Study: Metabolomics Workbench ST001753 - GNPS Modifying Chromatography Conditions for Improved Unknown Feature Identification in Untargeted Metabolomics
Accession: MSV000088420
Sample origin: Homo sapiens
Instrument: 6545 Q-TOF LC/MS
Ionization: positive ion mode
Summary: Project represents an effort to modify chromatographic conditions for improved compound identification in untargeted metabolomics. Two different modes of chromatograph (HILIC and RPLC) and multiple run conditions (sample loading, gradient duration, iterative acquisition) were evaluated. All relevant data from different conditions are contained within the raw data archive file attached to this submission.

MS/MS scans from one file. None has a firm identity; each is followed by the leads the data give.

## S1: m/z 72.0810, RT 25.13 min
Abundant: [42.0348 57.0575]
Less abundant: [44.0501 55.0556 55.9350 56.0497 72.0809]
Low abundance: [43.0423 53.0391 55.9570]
Ion C4H10N+, likely [M+H]+ of C4H9N; structure open. (p = 0.97).
Peaks:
  42.0348: C2H4N+
  44.0501: C2H6N+
  55.0556: C4H7+
  56.0497: C3H6N+
  72.0809: precursor

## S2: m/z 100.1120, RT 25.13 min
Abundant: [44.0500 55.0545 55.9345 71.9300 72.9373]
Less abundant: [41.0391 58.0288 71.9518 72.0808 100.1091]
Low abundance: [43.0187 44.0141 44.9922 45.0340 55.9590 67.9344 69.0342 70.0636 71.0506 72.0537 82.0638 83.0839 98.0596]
Ion C6H14N+, likely [M+H]+ of C6H13N; structure open. Much of the strong signal is not assigned to this ion.

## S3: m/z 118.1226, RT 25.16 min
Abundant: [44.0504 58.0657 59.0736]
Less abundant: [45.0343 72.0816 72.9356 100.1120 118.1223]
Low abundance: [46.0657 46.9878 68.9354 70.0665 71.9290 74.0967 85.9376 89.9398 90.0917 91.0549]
[M+H]+ of C6H15NO, probably N,N-Diethylethanolamine, CCN(CC)CCO. Likely class: Organonitrogen compounds. (p = 0.80).
Peaks:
  44.0504: C2H6N+
  45.0343: C2H5O+
  46.0657: C2H8N+
  58.0657: C3H8N+
  72.0816: C4H10N+
  74.0967: C4H12N+
  100.1120: C6H14N+
  118.1223: precursor
Possible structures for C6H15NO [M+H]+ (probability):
  N,N-Diethylethanolamine, CCN(CC)CCO, p=0.80
  not listed, p=0.20

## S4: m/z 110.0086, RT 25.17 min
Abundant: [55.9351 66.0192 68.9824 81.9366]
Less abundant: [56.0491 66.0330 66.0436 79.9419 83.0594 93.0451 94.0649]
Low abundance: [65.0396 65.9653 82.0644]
Likely inorganic or metal-containing ion. (p = 0.80)

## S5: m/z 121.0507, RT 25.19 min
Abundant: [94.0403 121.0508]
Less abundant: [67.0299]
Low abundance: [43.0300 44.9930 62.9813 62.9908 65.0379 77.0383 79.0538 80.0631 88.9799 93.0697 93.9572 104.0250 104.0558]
[M+H]+ of C5H4N4, probably Purine, c1ncc2nc[nH]c2n1. (p = 0.83).
Peaks:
  67.0299: C3H3N2+
  94.0403: C4H4N3+
  121.0508: precursor
Possible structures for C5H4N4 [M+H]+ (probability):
  Purine, c1ncc2nc[nH]c2n1, p=0.83
  not listed, p=0.17

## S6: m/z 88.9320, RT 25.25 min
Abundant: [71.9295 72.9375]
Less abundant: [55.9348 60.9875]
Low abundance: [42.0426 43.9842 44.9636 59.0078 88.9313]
Likely inorganic or metal-containing ion. (p = 0.80)

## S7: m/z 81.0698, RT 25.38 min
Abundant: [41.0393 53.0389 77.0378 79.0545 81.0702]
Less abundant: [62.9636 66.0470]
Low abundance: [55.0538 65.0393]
Ion formula probably C6H9+. This scan alone may not settle the call. (p = 0.71).
Peaks:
  41.0393: C3H5+
  53.0389: C4H5+
  55.0538: C4H7+
  65.0393: C5H5+
  81.0702: precursor

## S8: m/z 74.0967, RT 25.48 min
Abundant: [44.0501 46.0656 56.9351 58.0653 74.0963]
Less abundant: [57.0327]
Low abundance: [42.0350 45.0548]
Ion formula probably C4H12N+. (p = 0.50).
Peaks:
  44.0501: C2H6N+
  46.0656: C2H8N+
  58.0653: C3H8N+
  74.0963: precursor

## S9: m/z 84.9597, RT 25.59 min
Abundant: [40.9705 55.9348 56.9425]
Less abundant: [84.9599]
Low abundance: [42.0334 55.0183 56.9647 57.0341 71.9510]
Likely inorganic or metal-containing ion. (p = 0.80)

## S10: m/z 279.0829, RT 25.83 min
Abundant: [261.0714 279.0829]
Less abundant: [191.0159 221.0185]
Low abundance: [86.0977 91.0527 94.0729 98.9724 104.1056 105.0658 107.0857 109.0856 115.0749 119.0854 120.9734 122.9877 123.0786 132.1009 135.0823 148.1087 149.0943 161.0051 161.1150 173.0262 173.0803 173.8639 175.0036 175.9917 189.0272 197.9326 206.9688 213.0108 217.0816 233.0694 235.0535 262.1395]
Neutral losses: H2O to 261.0714. Small ions: 107.0857 C8H11+.

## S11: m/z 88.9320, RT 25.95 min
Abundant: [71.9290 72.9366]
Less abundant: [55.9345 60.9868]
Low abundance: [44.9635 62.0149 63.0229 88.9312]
Likely inorganic or metal-containing ion. (p = 0.80)

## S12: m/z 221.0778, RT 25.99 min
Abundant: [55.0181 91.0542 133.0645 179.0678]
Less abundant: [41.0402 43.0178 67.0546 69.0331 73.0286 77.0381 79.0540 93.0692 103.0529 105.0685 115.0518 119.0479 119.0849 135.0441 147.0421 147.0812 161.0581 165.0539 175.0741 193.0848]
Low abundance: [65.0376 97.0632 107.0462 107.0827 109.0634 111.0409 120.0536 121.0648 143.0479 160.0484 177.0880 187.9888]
Ion C12H13O4+, likely [M+H]+ of C12H12O4; structure open. (p = 0.72).
Peaks:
  43.0178: C2H3O+
  55.0181: C3H3O+
  65.0376: C5H5+
  67.0546: C5H7+
  69.0331: C4H5O+
  73.0286: C3H5O2+
  77.0381: C6H5+
  79.0540: C6H7+
  91.0542: C7H7+
  93.0692: C7H9+
  97.0632: C6H9O+
  103.0529: C8H7+
  105.0685: C8H9+
  109.0634: C7H9O+
  119.0479: C8H7O+
  119.0849: C9H11+
  121.0648: C8H9O+
  133.0645: C9H9O+
  135.0441: C8H7O2+
  143.0479: C10H7O+
  147.0812: C10H11O+
  161.0581: C10H9O2+
  165.0539: C9H9O3+
  175.0741: C11H11O2+
  193.0848: C11H13O3+

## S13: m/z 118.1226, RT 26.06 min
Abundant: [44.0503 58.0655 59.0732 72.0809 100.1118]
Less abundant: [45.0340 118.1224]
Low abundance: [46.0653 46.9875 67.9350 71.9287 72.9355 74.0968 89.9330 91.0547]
[M+H]+ of C6H15NO, probably N,N-Diethylethanolamine, CCN(CC)CCO. Likely class: Organonitrogen compounds. (p = 0.80).
Peaks:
  44.0503: C2H6N+
  45.0340: C2H5O+
  58.0655: C3H8N+
  72.0809: C4H10N+
  74.0968: C4H12N+
  100.1118: C6H14N+
  118.1224: precursor
Possible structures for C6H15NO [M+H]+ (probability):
  N,N-Diethylethanolamine, CCN(CC)CCO, p=0.80
  not listed, p=0.20

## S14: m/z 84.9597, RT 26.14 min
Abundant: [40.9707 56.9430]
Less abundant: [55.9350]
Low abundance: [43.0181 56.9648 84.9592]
Likely inorganic or metal-containing ion. (p = 0.80)

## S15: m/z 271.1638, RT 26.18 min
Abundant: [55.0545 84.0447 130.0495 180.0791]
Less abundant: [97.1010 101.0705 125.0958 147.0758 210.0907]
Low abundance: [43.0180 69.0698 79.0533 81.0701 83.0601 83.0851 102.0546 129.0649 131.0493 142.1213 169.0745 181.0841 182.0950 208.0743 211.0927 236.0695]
Likely the lipid FA 8:1 amide of glutamine (C13H22N2O4, [M+H]+). (p = 0.76).
Peaks:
  55.0545: C4H7+
  83.0601: C4H7N2+
  84.0447: C4H6NO+
  97.1010: C7H13+
  101.0705: C4H9N2O+
  125.0958: C8H13O+
  129.0649: C5H9N2O2+
  130.0495: C5H8NO3+
  142.1213: C8H16NO+
  147.0758: C5H11N2O3+
  182.0950: C13H12N+
